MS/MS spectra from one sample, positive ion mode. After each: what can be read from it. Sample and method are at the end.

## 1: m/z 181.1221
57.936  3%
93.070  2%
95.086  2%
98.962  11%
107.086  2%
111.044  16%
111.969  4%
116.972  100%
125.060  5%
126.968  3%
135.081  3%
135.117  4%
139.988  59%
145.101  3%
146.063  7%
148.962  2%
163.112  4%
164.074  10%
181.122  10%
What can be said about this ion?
Composition C11H17O2+; not identified further. A better scan would help confirm this. Much of the strong signal is not assigned to this ion. tR 13.2 min.

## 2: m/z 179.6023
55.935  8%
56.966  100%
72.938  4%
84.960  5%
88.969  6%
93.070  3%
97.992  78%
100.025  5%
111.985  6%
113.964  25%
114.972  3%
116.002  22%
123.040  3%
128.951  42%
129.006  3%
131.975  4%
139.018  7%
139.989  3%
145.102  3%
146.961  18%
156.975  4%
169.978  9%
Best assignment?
Likely inorganic or metal-containing ion. Confidence 0.65. tR 13.3 min.

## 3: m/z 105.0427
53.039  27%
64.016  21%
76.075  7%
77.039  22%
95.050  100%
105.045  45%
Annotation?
Fragments with one fitting formula: 53.039 C4H5+. tR 13.3 min.

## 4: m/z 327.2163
77.006  51%
79.040  5% <C2H7O3+>
81.071  5% <C6H9+>
95.016  83%
95.086  6% <C7H11+>
98.985  8%
111.045  8% <C6H7O2+>
111.117  7% <C8H15+>
118.032  15%
135.117  5% <C10H15+>
137.060  72% <C8H9O2+>
194.775  6%
203.036  6%
203.178  7%
217.980  8%
217.992  6%
229.085  8%
231.174  15% <C16H23O+ (loss of C2H8O4)>
249.185  17% <C16H25O2+ (loss of C2H6O3)>
262.896  8%
277.180  100% <C17H25O3+ (loss of CH6O2)>
295.190  7% <C17H27O4+ (loss of CH4O)>
What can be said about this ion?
Best ion formula, uncertain: C18H31O5+. Confidence 0.51. tR 13.4 min.

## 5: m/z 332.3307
58.066  7% <C3H8N+>
61.021  5%
91.055  22% <C7H7+>
119.086  24% <C9H11+>
140.185  4%
212.237  5% <C14H30N+>
221.765  5%
240.268  16% <C16H34N+ (loss of C7H8)>
244.173  4%
268.849  5%
285.852  15%
291.867  5%
308.869  27%
309.874  5%
332.331  100% <precursor>
What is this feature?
Composition C23H42N+; not identified further. Likely class: Benzene and substituted derivatives. Confidence 1.00. tR 13.5 min.

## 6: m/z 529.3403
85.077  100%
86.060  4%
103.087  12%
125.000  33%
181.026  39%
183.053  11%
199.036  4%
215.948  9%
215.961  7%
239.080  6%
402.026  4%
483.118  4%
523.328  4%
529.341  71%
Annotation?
Formula candidates: C27H50N2O6P+ (75% of fragment height). Under C27H50N2O6P+: main product ions: 239.080 C7H16N2O5P+, 183.053 C4H12N2O4P+, 181.026 C5H10O5P+, 125.000 C2H6O4P+, 103.087 C4H11N2O+, 85.077 C4H9N2+. tR 13.5 min.

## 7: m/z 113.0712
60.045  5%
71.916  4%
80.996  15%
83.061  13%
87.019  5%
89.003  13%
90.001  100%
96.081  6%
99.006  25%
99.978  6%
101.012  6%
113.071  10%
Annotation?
Best ion formula, uncertain: C5H9N2O+. This spectrum alone may not be enough to confirm it. Much of the strong signal is not assigned to this ion. tR 13.7 min.

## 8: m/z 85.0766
58.030  6%
58.066  12% <C3H8N+ (loss of HCN)>
68.050  15% <C4H6N+ (loss of NH3)>
85.077  100% <precursor>
What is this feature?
C4H9N2+; most likely C4H8N2 as [M+H]+. No structure assigned. Confidence 0.84. tR 13.7 min.

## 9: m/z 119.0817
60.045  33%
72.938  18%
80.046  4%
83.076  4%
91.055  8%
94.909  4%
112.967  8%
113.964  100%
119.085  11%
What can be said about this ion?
Best ion formula, uncertain: C4H11N2O2+. Much of the strong signal is not assigned to this ion. tR 13.7 min.

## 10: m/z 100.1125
55.055  42% <C4H7+ (loss of C2H7N)>
57.045  9%
58.066  7% <C3H8N+ (loss of C3H6)>
68.898  5%
76.905  5%
83.024  19%
83.086  100% <C6H11+ (loss of NH3)>
100.112  25% <precursor>
Best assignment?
Best ion formula, uncertain: C6H14N+. Likely class: Organonitrogen compounds. Confidence 0.88. tR 13.8 min.

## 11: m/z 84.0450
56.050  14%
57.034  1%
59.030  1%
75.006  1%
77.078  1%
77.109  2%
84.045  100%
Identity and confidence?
Mass differences fit CO to 56.050. Fragments with one fitting formula: 57.034 C3H5O+, 56.050 C3H6N+. tR 13.8 min.

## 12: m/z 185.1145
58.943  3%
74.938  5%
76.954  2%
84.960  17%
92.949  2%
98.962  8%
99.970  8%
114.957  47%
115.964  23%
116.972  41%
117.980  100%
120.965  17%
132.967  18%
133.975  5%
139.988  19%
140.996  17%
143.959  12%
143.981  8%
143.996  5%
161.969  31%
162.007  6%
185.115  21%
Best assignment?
Likely inorganic or metal-containing ion. Confidence 0.80. tR 14.1 min.

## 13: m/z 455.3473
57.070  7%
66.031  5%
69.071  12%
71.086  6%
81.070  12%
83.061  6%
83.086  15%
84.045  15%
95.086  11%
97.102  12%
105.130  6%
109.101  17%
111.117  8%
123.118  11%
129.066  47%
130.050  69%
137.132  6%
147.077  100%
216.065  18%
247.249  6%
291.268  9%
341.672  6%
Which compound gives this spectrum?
Fragments with one fitting formula: 147.077 C5H11N2O3+, 137.132 C10H17+, 130.050 C5H8NO3+, 129.066 C5H9N2O2+, 123.118 C9H15+, 111.117 C8H15+, 109.101 C8H13+, 97.102 C7H13+, 95.086 C7H11+, 84.045 C4H6NO+, 83.086 C6H11+, 83.061 C4H7N2+, 81.070 C6H9+, 71.086 C5H11+, 69.071 C5H9+, 57.070 C4H9+. tR 14.2 min.

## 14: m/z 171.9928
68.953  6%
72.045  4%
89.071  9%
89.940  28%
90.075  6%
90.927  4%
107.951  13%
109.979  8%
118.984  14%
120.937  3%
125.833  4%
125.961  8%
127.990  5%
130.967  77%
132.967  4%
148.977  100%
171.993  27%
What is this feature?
Likely inorganic or metal-containing ion. Confidence 0.80. tR 14.3 min.

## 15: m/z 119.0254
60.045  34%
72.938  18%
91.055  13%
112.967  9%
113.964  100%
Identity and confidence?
Likely inorganic or metal-containing ion. Confidence 0.80. tR 14.3 min.

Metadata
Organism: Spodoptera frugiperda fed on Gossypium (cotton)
Instrument: Q Exactive
Preparation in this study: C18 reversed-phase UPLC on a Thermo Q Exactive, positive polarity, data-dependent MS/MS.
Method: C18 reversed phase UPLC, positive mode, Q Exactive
Material: larval midgut content
Data set: Massive Cotton pos gutcontent faeces
